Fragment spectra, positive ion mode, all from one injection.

Scan(spectrum="S1", parent_mz=478.3880, mz_array=np.array([478.3900,88.1130,461.2510,371.1075,281.0504,355.0669,297.0910,356.0440,443.2911,418.0167,235.9285,461.2866,395.1995,193.8824,221.0815,297.9387]), intensity_array=np.array([100,84,6,5,4,3,3,3,3,3,2,2,2,2,2,2]), ann=["C29H52NO4+ precursor","C5H14N+","","","","","","","","","","","","","",""])
-> Ion formula probably C29H52NO4+. This scan alone may not settle the call. Confidence 0.86. RT 0.1 min.

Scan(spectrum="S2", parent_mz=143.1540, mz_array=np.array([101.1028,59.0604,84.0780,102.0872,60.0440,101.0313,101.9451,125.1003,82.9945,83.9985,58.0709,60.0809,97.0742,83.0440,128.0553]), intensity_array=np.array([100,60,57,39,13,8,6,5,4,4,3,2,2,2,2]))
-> Low-mass fragments fit 59.0604 C2H7N2+. RT 0.1 min.

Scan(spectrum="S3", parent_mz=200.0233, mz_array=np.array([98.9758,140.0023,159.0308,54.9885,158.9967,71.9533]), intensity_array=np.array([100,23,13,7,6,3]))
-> Probably not a sample metabolite as such: calcium adduct ion, CaC6H10NO4+. Confidence 0.80. RT 0.1 min.

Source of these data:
Organism or sample type: Mus musculus
Sample metadata: health: diabetic; enos background: +/+; material: retina; genotype: db/db
Study: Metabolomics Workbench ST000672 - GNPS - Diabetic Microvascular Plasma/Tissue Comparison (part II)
